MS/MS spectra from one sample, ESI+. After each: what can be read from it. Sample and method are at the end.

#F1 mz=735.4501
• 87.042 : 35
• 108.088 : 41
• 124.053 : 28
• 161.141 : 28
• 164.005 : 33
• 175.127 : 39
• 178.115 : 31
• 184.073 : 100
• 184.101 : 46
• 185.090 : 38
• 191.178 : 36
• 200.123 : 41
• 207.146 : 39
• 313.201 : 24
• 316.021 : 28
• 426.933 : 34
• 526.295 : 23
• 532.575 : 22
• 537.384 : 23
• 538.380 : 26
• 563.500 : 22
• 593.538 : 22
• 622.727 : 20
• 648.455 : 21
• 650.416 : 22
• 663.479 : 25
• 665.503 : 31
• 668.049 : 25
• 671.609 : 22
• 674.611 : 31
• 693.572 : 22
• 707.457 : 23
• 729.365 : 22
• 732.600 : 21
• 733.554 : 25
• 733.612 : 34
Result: Neutral losses: CO to 707.457. Fragments with one fitting formula: 161.141 C6H17N4O+. Retention 766 s.

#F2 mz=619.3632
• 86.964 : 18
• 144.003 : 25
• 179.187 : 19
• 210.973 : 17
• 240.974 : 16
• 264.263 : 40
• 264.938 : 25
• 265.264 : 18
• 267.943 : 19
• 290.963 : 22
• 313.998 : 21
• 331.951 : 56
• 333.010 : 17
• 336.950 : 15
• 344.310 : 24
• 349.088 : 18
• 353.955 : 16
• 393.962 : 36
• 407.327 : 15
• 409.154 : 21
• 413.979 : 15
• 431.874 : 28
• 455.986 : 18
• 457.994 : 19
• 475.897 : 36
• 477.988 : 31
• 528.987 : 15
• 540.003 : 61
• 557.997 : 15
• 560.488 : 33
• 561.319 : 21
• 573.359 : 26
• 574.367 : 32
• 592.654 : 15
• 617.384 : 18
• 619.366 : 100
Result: Neutral losses: CH2O2 to 573.359. Retention 777 s.

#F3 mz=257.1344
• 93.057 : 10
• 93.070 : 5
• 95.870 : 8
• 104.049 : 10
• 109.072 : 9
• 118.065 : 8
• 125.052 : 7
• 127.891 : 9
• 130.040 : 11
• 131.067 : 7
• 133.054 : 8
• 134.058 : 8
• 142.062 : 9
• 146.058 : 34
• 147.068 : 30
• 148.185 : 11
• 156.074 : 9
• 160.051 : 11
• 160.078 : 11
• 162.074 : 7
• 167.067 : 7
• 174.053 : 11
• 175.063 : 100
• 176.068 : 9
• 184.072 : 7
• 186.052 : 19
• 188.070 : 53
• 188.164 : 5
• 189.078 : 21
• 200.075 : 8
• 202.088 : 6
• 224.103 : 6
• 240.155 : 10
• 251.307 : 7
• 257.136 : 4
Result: Fragments with one fitting formula: 93.070 C7H9+. Retention 706 s.

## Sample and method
Source given for the study: Homo sapiens
Acquired on: maXis
Preparation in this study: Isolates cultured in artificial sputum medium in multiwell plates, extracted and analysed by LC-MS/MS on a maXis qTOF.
Medium: artificial sputum medium
Material: culture
Project: CF Strains ASM Media
